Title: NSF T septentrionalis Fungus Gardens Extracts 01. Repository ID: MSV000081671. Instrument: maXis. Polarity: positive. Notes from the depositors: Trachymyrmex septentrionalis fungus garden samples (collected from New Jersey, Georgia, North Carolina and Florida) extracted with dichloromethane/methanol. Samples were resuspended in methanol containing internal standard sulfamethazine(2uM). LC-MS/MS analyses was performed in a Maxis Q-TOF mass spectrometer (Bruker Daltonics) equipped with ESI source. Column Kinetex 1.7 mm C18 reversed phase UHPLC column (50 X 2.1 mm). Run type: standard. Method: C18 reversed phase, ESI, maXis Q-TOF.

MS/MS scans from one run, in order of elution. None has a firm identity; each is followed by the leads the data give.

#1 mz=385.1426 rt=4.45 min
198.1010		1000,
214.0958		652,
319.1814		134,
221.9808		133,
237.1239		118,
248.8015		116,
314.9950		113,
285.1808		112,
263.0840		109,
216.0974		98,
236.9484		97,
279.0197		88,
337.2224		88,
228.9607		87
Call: Best ion formula, uncertain: C18H21N6O2S+. A better scan would help confirm this.

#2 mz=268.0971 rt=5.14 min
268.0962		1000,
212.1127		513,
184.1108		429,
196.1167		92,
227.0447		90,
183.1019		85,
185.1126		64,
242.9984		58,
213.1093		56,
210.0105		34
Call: Ion formula C16H14NO3+; adduct and structure open. A better scan would help confirm this.

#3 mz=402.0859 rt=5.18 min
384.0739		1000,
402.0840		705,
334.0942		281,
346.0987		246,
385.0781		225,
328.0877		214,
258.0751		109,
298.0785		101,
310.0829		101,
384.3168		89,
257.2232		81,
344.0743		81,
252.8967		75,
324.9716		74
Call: Unassigned.

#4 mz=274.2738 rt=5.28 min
274.2737		1000 "C16H36NO2+ (precursor)",
256.2641		323 "C16H34NO+ (H2O lost)",
230.2482		77 "C14H32NO+ (C2H4O lost)",
228.2353		24,
257.2675		22,
212.2346		21,
183.8253		15,
258.2570		15
Call: [M+H]+ of C16H35NO2; probably Lauryldiethanolamine, CCCCCCCCCCCCN(CCO)CCO or a near isomer. Estimated probability 0.70.
Structure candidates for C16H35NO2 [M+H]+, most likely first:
  70% Lauryldiethanolamine, CCCCCCCCCCCCN(CCO)CCO
  30% none of these

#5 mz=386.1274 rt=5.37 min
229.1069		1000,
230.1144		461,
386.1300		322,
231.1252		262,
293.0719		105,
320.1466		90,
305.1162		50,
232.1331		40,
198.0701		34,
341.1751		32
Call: Ion formula C18H20N5O3S+; adduct and structure open. A better scan would help confirm this.

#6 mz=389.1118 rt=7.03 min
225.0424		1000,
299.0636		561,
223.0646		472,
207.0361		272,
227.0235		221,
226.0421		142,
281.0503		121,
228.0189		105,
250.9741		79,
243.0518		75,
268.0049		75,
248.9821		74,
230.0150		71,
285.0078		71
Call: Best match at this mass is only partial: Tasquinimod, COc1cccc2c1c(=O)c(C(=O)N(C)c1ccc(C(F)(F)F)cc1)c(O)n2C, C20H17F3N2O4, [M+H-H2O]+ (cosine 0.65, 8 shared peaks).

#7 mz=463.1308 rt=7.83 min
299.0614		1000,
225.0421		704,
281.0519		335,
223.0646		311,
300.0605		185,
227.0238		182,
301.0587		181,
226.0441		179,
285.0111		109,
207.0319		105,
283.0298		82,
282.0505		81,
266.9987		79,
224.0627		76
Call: Not annotated.

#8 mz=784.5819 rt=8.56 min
184.0727		1000 "C5H15NO4P+",
229.1280		118,
784.5848		102 "C44H83NO8P+ (precursor)",
324.0317		95,
576.5076		91,
600.5063		90,
725.5143		86 "C41H74O8P+ (C3H9N lost)",
575.4951		85,
349.2083		84,
575.8346		84,
217.1961		83,
275.1770		80 "C14H28O3P+",
551.0723		78,
424.1358		75
Call: Ion C44H83NO8P+, likely [M+H]+ of C44H82NO8P; structure open. Estimated probability 0.74.

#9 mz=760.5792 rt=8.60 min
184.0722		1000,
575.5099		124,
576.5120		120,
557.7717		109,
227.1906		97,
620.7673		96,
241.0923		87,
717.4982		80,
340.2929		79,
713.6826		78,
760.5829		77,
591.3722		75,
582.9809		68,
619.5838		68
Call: Best ion formula, uncertain: C42H81NO8P+. What was isolated is the M+2 isotope of that ion. Estimated probability 0.50.

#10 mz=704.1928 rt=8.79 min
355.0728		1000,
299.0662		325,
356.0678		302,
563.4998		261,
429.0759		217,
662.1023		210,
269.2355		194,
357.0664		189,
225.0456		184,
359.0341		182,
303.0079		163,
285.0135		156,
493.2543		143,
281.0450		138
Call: Likely siloxane background ion. A better scan would help confirm this. Estimated probability 0.93.

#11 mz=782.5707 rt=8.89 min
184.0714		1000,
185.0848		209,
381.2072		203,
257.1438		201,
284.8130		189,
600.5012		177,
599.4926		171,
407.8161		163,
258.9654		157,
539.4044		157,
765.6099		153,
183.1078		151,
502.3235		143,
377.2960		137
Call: Best ion formula, uncertain: C44H81NO8P+.

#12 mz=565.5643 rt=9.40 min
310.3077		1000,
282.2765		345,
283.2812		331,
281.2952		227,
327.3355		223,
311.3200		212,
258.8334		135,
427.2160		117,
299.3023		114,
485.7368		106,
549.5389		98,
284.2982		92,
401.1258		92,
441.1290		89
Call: Ion formula C36H73N2O2+; adduct and structure open. A better scan would help confirm this.

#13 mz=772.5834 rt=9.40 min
184.0750		1000 "C12H10NO+",
493.3771		200 "C29H51NO5+•",
195.0038		151,
593.7806		132,
185.0748		131,
539.4864		117,
409.8037		112,
653.4948		105 "C41H68NO3P+•",
456.2854		104 "C24H43NO5P+",
318.8857		99,
190.9239		93,
453.2133		92,
308.3006		91,
770.6049		91
Call: Best ion formula, uncertain: C43H83NO8P+.

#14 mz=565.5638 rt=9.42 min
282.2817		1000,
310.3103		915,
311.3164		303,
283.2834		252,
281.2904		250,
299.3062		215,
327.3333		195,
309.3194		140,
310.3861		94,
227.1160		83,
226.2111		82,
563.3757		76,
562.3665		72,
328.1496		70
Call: Ion formula C36H73N2O2+; adduct and structure open. A better scan would help confirm this.

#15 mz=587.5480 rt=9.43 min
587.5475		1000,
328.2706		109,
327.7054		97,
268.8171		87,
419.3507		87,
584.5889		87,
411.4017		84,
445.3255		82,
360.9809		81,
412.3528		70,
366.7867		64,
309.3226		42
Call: Ion formula C36H72N2NaO2+; adduct and structure open. This ion alone may not settle the call.

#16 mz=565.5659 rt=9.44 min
282.2788		1000 "C18H36NO+",
310.3098		776 "C20H40NO+",
283.2794		372,
311.3120		148,
309.3273		121 "C20H41N2+",
299.3008		119,
281.2893		83,
327.3323		78,
349.1213		51,
257.0939		49,
257.1158		49,
497.1531		46,
237.1462		40,
191.0759		37
Call: [M+H]+ of C36H72N2O2; probably N-[2-(hexadecanoylamino)ethyl]octadecanamide, CCCCCCCCCCCCCCCCCC(=O)NCCNC(=O)CCCCCCCCCCCCCCC or a near isomer. Class: Fatty Acyls. A better scan would help confirm this. Estimated probability 0.74.
Structure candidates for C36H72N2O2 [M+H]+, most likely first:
  74% N-[2-(hexadecanoylamino)ethyl]octadecanamide, CCCCCCCCCCCCCCCCCC(=O)NCCNC(=O)CCCCCCCCCCCCCCC
  26% none of these

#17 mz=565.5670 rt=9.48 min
282.2788		1000 "C18H36NO+",
310.3114		900 "C20H40NO+",
311.3144		213,
283.2842		173,
309.3245		160,
299.3069		150 "C18H39N2O+",
281.2935		99 "C18H37N2+",
327.3383		77,
328.3416		53,
284.2830		42,
563.3857		39,
299.0622		30
Call: [M+H]+ of C36H72N2O2; probably N-[2-(hexadecanoylamino)ethyl]octadecanamide, CCCCCCCCCCCCCCCCCC(=O)NCCNC(=O)CCCCCCCCCCCCCCC or a near isomer. Class: Fatty Acyls. A better scan would help confirm this. Estimated probability 0.74.
Structure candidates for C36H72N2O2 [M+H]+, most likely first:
  74% N-[2-(hexadecanoylamino)ethyl]octadecanamide, CCCCCCCCCCCCCCCCCC(=O)NCCNC(=O)CCCCCCCCCCCCCCC
  26% none of these

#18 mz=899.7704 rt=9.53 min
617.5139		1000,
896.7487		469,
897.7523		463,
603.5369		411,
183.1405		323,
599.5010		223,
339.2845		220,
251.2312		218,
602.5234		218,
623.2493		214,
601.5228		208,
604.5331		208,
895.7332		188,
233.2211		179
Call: Best ion formula, uncertain: C57H103O7+.

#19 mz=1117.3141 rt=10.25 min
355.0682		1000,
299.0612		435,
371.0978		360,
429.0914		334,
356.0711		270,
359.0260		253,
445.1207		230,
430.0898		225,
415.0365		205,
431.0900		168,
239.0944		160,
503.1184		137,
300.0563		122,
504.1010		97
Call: Likely siloxane background ion. Estimated probability 0.95.

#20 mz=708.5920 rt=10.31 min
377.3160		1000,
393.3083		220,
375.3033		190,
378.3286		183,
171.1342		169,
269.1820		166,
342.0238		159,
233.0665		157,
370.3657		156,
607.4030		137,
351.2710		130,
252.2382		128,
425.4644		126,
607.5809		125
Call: Best ion formula, uncertain: C46H78NO4+. A better scan would help confirm this. Much of the strong signal is not assigned to this ion.

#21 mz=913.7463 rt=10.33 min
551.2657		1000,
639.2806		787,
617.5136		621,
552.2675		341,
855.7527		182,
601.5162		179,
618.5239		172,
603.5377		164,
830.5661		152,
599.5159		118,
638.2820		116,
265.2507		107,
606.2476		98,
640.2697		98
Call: Best ion formula, uncertain: C55H102NaO8+. This ion alone may not settle the call. Much of the strong signal is not assigned to this ion.

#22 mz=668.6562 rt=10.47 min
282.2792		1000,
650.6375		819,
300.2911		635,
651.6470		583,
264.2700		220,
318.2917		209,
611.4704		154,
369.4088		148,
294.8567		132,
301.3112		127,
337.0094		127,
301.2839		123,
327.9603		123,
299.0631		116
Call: Tentatively the lipid Cer 42:0;O3 (C42H85NO4, [M+H]+).

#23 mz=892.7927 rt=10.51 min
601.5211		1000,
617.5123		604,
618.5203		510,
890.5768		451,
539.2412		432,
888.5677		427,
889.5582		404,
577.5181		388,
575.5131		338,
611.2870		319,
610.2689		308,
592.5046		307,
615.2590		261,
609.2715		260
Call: Best ion formula, uncertain: C55H106NO7+. A better scan would help confirm this. Much of the strong signal is not assigned to this ion.

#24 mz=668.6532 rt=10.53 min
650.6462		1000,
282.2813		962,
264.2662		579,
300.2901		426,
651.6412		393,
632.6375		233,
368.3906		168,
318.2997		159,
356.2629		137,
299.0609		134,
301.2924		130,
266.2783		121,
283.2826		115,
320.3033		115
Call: Ion formula C42H86NO4+; adduct and structure open. A better scan would help confirm this.

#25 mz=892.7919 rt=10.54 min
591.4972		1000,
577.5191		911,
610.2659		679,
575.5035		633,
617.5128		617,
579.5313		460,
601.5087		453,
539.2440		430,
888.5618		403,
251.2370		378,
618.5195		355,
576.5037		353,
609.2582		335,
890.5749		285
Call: Best ion formula, uncertain: C55H106NO7+. A better scan would help confirm this.

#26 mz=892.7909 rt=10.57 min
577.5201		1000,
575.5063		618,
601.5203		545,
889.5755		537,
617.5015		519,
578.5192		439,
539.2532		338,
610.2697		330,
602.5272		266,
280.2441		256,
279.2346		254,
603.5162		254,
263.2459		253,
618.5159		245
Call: Best ion formula, uncertain: C55H106NO7+. A better scan would help confirm this. Much of the strong signal is not assigned to this ion.

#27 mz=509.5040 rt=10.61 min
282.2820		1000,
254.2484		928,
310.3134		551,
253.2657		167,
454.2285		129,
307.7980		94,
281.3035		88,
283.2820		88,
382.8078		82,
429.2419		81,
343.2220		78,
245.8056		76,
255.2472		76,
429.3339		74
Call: Best ion formula, uncertain: C32H65N2O2+. A better scan would help confirm this.

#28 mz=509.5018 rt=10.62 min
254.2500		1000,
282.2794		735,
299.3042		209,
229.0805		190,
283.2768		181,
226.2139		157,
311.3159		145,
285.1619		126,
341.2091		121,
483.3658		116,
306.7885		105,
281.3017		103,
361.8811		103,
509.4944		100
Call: Best ion formula, uncertain: C32H65N2O2+. A better scan would help confirm this.

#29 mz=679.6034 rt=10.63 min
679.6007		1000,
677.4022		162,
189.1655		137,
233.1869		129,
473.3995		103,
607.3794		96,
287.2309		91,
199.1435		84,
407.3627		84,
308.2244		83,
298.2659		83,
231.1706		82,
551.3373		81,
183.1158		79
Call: Best ion formula, uncertain: C46H79O3+. A better scan would help confirm this.
